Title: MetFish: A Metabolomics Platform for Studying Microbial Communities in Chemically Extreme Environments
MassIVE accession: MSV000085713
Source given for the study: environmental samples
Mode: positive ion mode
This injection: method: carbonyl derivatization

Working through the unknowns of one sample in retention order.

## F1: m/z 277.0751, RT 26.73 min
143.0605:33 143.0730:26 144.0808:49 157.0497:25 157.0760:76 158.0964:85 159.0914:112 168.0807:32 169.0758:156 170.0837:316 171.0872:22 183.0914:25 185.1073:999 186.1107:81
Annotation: Reads as calcium adduct ion (CaC14H13N4+).

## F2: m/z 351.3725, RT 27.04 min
57.0455:103[C2H5N2+] 57.0705:18[C4H9+] 69.0705:35[C5H9+] 71.0860:21[C5H11+] 83.0860:19[C6H11+] 85.1017:13[C6H13+] 97.1014:13[C7H13+] 111.1170:7[C8H15+] 308.3300:25 334.3466:66 351.3730:999[C23H47N2+ precursor]
Annotation: Likely formula C23H46N2 ([M+H]+, ion C23H47N2+).

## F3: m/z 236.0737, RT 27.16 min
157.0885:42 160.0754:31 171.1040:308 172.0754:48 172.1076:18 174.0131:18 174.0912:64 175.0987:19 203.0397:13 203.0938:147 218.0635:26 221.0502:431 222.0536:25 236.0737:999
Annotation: Ion formula probably C12H14NO2S+. May be an in-source fragment.

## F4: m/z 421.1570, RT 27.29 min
157.0886:342[C11H11N+•] 170.0963:274[C12H12N+] 171.1042:176 172.1120:143[C12H14N+] 173.0835:70[C11H11NO+•] 184.0755:95[C12H10NO+] 185.0835:175[C12H11NO+•] 186.0913:260[C12H12NO+] 187.0990:268[C12H13NO+•] 202.0320:382[C11H8NOS+] 216.0477:135[C12H10NOS+] 250.0530:155 327.1486:67 421.1578:999[C24H25N2O3S+ precursor]
Annotation: Likely formula C24H24N2O3S ([M+H]+, ion C24H25N2O3S+).

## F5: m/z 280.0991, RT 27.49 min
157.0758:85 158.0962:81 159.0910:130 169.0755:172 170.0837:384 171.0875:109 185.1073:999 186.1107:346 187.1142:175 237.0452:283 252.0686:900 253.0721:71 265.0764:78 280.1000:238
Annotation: Ion formula probably C14H18NO3S+. A better scan would help confirm this.

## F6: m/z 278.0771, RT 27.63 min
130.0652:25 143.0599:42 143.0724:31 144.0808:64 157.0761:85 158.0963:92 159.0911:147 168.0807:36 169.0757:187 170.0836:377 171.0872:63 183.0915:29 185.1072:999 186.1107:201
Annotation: By mass alone: 144.0808 C10H10N+.

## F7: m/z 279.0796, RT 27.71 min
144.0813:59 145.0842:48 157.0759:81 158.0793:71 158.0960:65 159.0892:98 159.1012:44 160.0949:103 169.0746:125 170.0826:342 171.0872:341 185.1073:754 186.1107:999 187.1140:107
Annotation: By mass alone: 144.0813 C10H10N+.

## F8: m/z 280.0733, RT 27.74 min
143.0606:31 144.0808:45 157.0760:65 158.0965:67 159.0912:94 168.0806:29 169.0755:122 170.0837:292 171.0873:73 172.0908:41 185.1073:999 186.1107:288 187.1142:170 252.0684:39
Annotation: By mass alone: 158.0965 C11H12N+, 157.0760 C10H9N2+.

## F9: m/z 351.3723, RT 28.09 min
57.0455:101[C2H5N2+] 57.0706:14[C4H9+] 69.0706:38[C5H9+] 71.0859:23[C5H11+] 83.0860:23[C6H11+] 85.1018:12[C6H13+] 97.1015:12[C7H13+] 308.3322:17[C21H42N+] 334.3467:71 335.3485:5 351.3730:999[C23H47N2+ precursor]
Annotation: Likely formula C23H46N2 ([M+H]+, ion C23H47N2+).

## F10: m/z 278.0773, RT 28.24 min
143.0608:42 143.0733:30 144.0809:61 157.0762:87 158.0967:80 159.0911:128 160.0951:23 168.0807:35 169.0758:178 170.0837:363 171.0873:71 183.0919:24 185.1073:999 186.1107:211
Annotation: By mass alone: 158.0967 C11H12N+, 144.0809 C10H10N+.

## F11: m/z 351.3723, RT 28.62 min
57.0454:108[C2H5N2+] 57.0707:26[C4H9+] 69.0704:40[C5H9+] 71.0861:23[C5H11+] 83.0860:29[C6H11+] 85.1016:13[C6H13+] 97.1015:6[C7H13+] 111.1170:10[C8H15+] 308.3311:27 334.3467:70 351.3730:999[C23H47N2+ precursor]
Annotation: Likely formula C23H46N2 ([M+H]+, ion C23H47N2+).

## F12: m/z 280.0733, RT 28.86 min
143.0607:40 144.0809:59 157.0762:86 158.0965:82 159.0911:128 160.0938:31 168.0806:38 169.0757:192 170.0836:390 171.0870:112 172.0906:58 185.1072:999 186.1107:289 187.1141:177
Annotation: By mass alone: 158.0965 C11H12N+, 157.0762 C10H9N2+, 144.0809 C10H10N+.

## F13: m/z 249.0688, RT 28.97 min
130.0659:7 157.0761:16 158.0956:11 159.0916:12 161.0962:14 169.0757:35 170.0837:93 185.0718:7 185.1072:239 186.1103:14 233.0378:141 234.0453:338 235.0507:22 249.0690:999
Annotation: Likely formula C12H12N2O2S ([M+H]+, ion C12H13N2O2S+).

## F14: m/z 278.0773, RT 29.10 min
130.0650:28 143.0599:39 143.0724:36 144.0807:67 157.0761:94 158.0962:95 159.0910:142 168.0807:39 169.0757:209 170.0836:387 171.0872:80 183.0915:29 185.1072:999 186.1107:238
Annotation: By mass alone: 144.0807 C10H10N+.

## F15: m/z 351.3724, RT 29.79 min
57.0455:102[C2H5N2+] 57.0707:26[C4H9+] 69.0706:38[C5H9+] 71.0863:21[C5H11+] 83.0861:29[C6H11+] 85.1017:15[C6H13+] 97.1017:11[C7H13+] 109.1012:9[C8H13+] 111.1172:8[C8H15+] 171.1040:9 308.3311:39[C21H42N+] 334.3463:61 335.3501:9 351.3730:999[C23H47N2+ precursor]
Annotation: Likely formula C23H46N2 ([M+H]+, ion C23H47N2+).

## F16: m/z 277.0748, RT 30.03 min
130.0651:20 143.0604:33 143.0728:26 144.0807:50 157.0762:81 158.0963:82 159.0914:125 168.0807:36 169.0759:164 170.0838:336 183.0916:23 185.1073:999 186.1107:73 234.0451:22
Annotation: Reads as calcium adduct ion (CaC14H13N4+).

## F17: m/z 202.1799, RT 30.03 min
57.0706:48[C4H9+] 62.0243:21 118.0865:224[C5H12NO2+] 132.0810:12 146.1178:29 160.0753:13 174.0910:11 174.1488:999[C9H20NO2+] 175.1524:44 187.0991:10 188.0532:32 202.1801:167[C11H24NO2+ precursor]
Annotation: [M+H]+ of C11H23NO2; a weak lead is ethyl N,N-dibutylcarbamate, CCCCN(CCCC)C(=O)OCC or something close to it.
Chance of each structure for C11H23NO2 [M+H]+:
ethyl N,N-dibutylcarbamate, CCCCN(CCCC)C(=O)OCC: 0.45
other: 0.55

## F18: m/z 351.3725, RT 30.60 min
57.0454:104[C2H5N2+] 57.0706:23[C4H9+] 69.0705:33[C5H9+] 71.0861:22[C5H11+] 83.0861:25[C6H11+] 85.1018:15[C6H13+] 97.1015:9[C7H13+] 111.1172:8[C8H15+] 171.1039:27 203.0940:9 236.0738:22 308.3303:34 334.3464:72 351.3730:999[C23H47N2+ precursor]
Annotation: Likely formula C23H46N2 ([M+H]+, ion C23H47N2+).

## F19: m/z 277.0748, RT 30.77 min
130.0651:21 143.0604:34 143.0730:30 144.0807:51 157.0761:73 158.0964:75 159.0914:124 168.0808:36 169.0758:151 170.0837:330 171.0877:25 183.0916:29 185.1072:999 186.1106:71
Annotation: Reads as calcium adduct ion (CaC14H13N4+).

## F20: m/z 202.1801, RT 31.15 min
57.0706:57[C4H9+] 62.0243:21 118.0865:254[C5H12NO2+] 146.1174:46[C7H16NO2+] 161.0961:99 174.1489:999[C9H20NO2+] 175.1523:40 188.0529:40 202.1801:174[C11H24NO2+ precursor]
Annotation: [M+H]+ of C11H23NO2; a weak lead is ethyl N,N-dibutylcarbamate, CCCCN(CCCC)C(=O)OCC or something close to it.
Chance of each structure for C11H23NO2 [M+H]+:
ethyl N,N-dibutylcarbamate, CCCCN(CCCC)C(=O)OCC: 0.33
other: 0.67

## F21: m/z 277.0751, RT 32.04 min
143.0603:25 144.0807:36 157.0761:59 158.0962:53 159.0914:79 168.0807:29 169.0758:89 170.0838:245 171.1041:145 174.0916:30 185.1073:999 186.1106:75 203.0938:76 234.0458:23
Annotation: Reads as calcium adduct ion (CaC14H13N4+).

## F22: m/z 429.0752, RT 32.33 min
170.0964:70[C12H12N+] 171.1042:99 174.0134:437[C10H6OS+•] 174.0912:47[C11H12NO+] 175.0208:71 190.0683:28 194.0093:999[C9H8NS2+] 195.0124:45 203.0398:70 203.0933:25 218.0634:922[C12H12NOS+] 219.0668:56 221.0506:76 236.0739:495
Annotation: Ion formula probably C21H21N2O2S3+.
Chance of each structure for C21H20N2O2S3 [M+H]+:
CC(Sc1nc2ccccc2s1)S(=O)(=O)c1cccc2c(N(C)C)cccc12 (in silico): 0.14
other: 0.86

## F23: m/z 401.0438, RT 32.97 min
132.0809:52[C9H10N+] 146.0963:44[C10H12N+] 160.0757:103[C10H10NO+] 170.0963:724[C12H12N+] 171.1041:999 172.1080:58 174.0912:462[C11H12NO+] 175.0979:61 186.0913:45[C12H12NO+] 202.0861:85[C12H12NO2+] 203.0940:393[C12H13NO2+•] 218.0633:58 219.0707:51 234.0582:130
Annotation: Likely formula C19H16N2O2S3 ([M+H]+, ion C19H17N2O2S3+).

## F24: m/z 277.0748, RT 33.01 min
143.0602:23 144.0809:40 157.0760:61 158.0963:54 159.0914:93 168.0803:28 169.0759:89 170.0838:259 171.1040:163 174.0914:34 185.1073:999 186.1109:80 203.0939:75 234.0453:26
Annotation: Reads as calcium adduct ion (CaC14H13N4+).

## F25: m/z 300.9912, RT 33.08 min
165.9778:222[C7H4NS2+] 166.9814:9 300.9919:999[C14H9N2S3+ precursor]
Annotation: Likely formula C14H8N2S3 ([M+H]+, ion C14H9N2S3+).
Chance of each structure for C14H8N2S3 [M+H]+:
2-(1,3-benzothiazol-2-ylsulfanyl)-1,3-benzothiazole, c1ccc2sc(Sc3nc4ccccc4s3)nc2c1: 0.27
1-isothiocyanato-4-(4-isothiocyanatophenyl)sulfanylbenzene, S=C=Nc1ccc(Sc2ccc(N=C=S)cc2)cc1: 0.06
other: 0.67

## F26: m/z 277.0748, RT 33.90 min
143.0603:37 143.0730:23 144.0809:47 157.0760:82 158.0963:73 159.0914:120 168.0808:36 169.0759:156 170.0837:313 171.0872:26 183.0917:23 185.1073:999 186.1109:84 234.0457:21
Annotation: Reads as calcium adduct ion (CaC14H13N4+).

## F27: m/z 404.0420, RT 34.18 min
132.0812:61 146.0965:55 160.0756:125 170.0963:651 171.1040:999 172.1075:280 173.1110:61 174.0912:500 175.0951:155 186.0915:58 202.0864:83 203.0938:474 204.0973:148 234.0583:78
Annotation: By mass alone: 146.0965 C10H12N+, 132.0812 C9H10N+.

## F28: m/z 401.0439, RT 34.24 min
132.0808:48[C9H10N+] 146.0966:53[C10H12N+] 160.0756:109[C10H10NO+] 170.0963:797[C12H12N+] 171.1041:999 174.0912:453[C11H12NO+] 175.0986:47 186.0913:46[C12H12NO+] 202.0861:81[C12H12NO2+] 203.0939:398[C12H13NO2+•] 218.0632:69 219.0708:49 234.0580:123 304.1027:51
Annotation: Likely formula C19H16N2O2S3 ([M+H]+, ion C19H17N2O2S3+).

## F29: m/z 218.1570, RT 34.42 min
57.0706:256[C4H9+] 59.9910:13 100.0761:33 116.0531:73[C5H10NS+] 130.1590:57[C8H20N+] 134.0634:121[C5H12NOS+] 156.1382:68[C9H18NO+] 158.1902:38 172.1154:43[C9H18NS+] 174.0133:66 190.1259:999[C9H20NOS+] 191.1292:62 203.0400:13 218.1572:253[C11H24NOS+ precursor]
Annotation: [M+H]+ of C11H23NOS; best candidate, uncertain: O-ethyl N,N-dibutylcarbamothioate, CCCCN(CCCC)C(=S)OCC. Class: Organonitrogen compounds.
Chance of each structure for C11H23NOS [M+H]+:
O-ethyl N,N-dibutylcarbamothioate, CCCCN(CCCC)C(=S)OCC: 0.59
Butylate, CCSC(=O)N(CC(C)C)CC(C)C: 0.09
O-ethyl N,N-bis(2-methylpropyl)carbamothioate, CCOC(=S)N(CC(C)C)CC(C)C: 0.04
S-ethyl N,N-dibutylcarbamothioate, CCCCN(CCCC)C(=O)SCC: 0.04
other: 0.24
